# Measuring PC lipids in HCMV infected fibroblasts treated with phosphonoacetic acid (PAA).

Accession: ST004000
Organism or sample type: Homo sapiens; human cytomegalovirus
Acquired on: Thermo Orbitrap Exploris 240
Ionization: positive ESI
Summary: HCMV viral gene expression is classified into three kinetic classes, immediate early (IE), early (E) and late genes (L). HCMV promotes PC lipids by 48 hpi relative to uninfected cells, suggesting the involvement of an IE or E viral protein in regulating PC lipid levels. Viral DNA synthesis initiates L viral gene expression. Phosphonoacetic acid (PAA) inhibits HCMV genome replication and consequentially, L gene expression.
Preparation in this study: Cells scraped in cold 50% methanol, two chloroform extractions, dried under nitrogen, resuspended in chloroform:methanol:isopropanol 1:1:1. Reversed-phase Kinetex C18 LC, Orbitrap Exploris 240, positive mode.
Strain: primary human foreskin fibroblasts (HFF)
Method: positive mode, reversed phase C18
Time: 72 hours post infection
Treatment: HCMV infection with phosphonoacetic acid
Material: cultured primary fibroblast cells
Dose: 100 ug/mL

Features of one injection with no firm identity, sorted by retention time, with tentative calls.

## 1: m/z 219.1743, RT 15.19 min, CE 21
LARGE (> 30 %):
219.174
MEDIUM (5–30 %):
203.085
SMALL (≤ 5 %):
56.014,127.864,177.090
Best ion formula, uncertain: C15H23O+. This scan alone may not settle the call.

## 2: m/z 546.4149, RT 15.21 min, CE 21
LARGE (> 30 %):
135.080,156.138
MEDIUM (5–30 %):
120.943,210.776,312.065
Best ion formula, uncertain: C33H56NO5+.
Annotated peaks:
135.080 = C9H11O+
156.138 = C9H18NO+

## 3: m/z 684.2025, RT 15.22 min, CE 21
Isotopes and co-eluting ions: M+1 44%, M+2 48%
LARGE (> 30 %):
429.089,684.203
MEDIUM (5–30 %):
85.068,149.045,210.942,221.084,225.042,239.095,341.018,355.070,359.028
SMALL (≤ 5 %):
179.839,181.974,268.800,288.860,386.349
Reads as siloxane background ion.

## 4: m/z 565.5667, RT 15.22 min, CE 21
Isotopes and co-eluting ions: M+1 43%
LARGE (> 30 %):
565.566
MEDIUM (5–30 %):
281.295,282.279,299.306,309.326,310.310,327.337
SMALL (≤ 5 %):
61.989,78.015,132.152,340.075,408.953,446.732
[M+H]+ of C36H72N2O2; probably N-[2-(hexadecanoylamino)ethyl]octadecanamide, CCCCCCCCCCCCCCCCCC(=O)NCCNC(=O)CCCCCCCCCCCCCCC or a near isomer.
Annotated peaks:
281.295 = C18H37N2+
282.279 = C18H36NO+
299.306 = C18H39N2O+
309.326 = C20H41N2+
310.310 = C20H40NO+
327.337 = C20H43N2O+
565.566 = C36H73N2O2+ (precursor)
Possible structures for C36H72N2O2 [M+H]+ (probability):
N-[2-(hexadecanoylamino)ethyl]octadecanamide, CCCCCCCCCCCCCCCCCC(=O)NCCNC(=O)CCCCCCCCCCCCCCC, p=0.72
other, p=0.28

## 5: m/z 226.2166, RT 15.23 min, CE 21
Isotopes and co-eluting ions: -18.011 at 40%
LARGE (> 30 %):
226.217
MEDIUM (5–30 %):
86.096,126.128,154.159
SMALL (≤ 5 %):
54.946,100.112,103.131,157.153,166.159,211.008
Best ion formula, uncertain: C14H28NO+.
Annotated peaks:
86.096 = C5H12N+ (C9H16O lost)
100.112 = C6H14N+ (C8H14O lost)
126.128 = C8H16N+ (C6H12O lost)
154.159 = C10H20N+ (C4H8O lost)
166.159 = C11H20N+ (C3H8O lost)
226.217 = C14H28NO+ (precursor)

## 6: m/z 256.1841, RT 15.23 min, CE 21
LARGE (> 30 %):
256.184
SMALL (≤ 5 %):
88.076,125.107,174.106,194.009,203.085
Formula: undetermined. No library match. The spectrum may be mixed.

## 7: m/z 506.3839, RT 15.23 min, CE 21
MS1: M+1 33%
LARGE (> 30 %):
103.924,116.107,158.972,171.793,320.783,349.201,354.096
Best ion formula, uncertain: C30H52NO5+. Some main peaks are unassigned, so the spectrum may be mixed.

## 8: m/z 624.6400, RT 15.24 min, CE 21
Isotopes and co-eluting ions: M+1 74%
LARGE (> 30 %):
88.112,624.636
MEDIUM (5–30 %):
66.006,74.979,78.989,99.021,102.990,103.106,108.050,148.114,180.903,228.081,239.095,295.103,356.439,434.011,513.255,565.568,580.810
Tentative formulas, best first: C39H82N3O2+, score 0.10. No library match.

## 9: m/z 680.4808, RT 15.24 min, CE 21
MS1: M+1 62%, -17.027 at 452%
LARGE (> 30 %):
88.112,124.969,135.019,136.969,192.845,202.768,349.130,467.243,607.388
Composition C42H67NO4P+; not identified further. Another ion of the same compound would help confirm this. Some main peaks are unassigned, so the spectrum may be mixed.

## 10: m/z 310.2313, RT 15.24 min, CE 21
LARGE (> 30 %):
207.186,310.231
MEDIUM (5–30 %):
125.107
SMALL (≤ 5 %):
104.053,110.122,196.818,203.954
[M+H]+ of C17H31N3S; best candidate, uncertain: N,N'-dicyclohexylthiomorpholine-4-carboximidamide, C1CCC(N=C(NC2CCCCC2)N2CCSCC2)CC1.
Annotated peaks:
104.053 = C4H10NS+
125.107 = C7H13N2+ (C10H19NS lost)
207.186 = C13H23N2+ (C4H9NS lost)
310.231 = C17H32N3S+ (precursor)
Possible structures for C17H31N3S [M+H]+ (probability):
N,N'-dicyclohexylthiomorpholine-4-carboximidamide, C1CCC(N=C(NC2CCCCC2)N2CCSCC2)CC1, p=0.57
other, p=0.43

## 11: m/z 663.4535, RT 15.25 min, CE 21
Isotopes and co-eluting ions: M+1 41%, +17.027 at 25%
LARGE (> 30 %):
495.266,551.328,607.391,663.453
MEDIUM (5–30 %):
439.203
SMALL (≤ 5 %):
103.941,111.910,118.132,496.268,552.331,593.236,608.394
Likely Tris(2,4-di-tert-butylphenyl)phosphate, CC(C)(C)c1ccc(OP(=O)(Oc2ccc(C(C)(C)C)cc2C(C)(C)C)Oc2ccc(C(C)(C)C)cc2C(C)(C)C)c(C(C)(C)C)c1 (C42H63O4P, [M+H]+). Class: Organic phosphoric acids and derivatives.
Annotated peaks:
439.203 = C26H32O4P+
495.266 = C30H40O4P+ (C12H24 lost)
551.328 = C34H48O4P+ (C8H16 lost)
607.391 = C38H56O4P+ (C4H8 lost)
663.453 = C42H64O4P+ (precursor)
Possible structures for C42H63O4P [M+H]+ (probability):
Tris(2,4-di-tert-butylphenyl)phosphate, CC(C)(C)c1ccc(OP(=O)(Oc2ccc(C(C)(C)C)cc2C(C)(C)C)Oc2ccc(C(C)(C)C)cc2C(C)(C)C)c(C(C)(C)C)c1, p=0.81
other, p=0.19

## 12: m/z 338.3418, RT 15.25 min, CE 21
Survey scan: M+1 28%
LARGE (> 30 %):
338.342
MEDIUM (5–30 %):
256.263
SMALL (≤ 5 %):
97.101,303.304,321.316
Ion C22H44NO+, likely [M+H]+ of C22H43NO; structure open.
Annotated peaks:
97.101 = C7H13+
256.263 = C16H34NO+ (C6H10 lost)
303.304 = C22H39+ (H2O + NH3 lost)
321.316 = C22H41O+ (NH3 lost)
338.342 = C22H44NO+ (precursor)
Possible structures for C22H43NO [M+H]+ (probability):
N-cyclohexylhexadecanamide, CCCCCCCCCCCCCCCC(=O)NC1CCCCC1, p=0.11
other, p=0.89

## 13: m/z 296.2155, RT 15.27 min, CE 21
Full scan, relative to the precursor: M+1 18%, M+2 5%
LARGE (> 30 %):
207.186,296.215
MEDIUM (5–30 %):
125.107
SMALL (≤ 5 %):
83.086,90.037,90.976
Best ion formula, uncertain: C16H30N3S+. This scan alone may not settle the call.
Annotated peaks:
125.107 = C7H13N2+ (C9H17NS lost)
207.186 = C13H23N2+ (C3H7NS lost)
296.215 = C16H30N3S+ (precursor)

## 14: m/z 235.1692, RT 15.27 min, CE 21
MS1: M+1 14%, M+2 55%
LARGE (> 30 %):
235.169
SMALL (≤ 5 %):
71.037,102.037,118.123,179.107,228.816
Ion C15H23O2+, likely [M+H]+ of C15H22O2; structure open.

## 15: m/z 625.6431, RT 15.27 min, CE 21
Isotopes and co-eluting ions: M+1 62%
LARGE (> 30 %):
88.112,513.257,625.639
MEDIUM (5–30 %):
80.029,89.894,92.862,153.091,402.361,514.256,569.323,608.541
Formula: undetermined. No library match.

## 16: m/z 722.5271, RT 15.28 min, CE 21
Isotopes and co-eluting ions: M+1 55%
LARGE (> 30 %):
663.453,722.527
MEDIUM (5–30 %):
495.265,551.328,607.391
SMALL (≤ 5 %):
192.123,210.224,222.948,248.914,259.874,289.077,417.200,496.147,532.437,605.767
Precursor loses C3H9N to 663.453. Tentative formulas, best first: C45H73NO4P+, score 0.38. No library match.

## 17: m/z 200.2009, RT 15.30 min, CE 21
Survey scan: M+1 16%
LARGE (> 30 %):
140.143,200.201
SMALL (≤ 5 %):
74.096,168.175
Ion C12H26NO+, likely [M+H]+ of C12H25NO; structure open.
Annotated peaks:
140.143 = C9H18N+ (C3H8O lost)
200.201 = C12H26NO+ (precursor)

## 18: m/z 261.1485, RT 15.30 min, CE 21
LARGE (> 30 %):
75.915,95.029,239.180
Best ion formula, uncertain: C16H21O3+. This scan alone may not settle the call.

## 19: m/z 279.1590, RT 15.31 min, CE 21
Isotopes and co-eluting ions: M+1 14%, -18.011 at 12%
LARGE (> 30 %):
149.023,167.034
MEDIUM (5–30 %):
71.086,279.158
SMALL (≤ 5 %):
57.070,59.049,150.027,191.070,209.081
[M+H]+ of C16H22O4; best candidate, uncertain: MEHP, CCCCC(CC)COC(=O)c1ccccc1C(=O)O.
Annotated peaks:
57.070 = C4H9+
71.086 = C5H11+
149.023 = C8H5O3+ (C8H18O lost)
167.034 = C8H7O4+ (C8H16 lost)
279.158 = C16H23O4+ (precursor)
Possible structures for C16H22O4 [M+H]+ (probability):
MEHP, CCCCC(CC)COC(=O)c1ccccc1C(=O)O, p=0.67
Octyl hydrogen phthalate, CCCCCCCCOC(=O)c1ccccc1C(=O)O, p=0.04
other, p=0.29
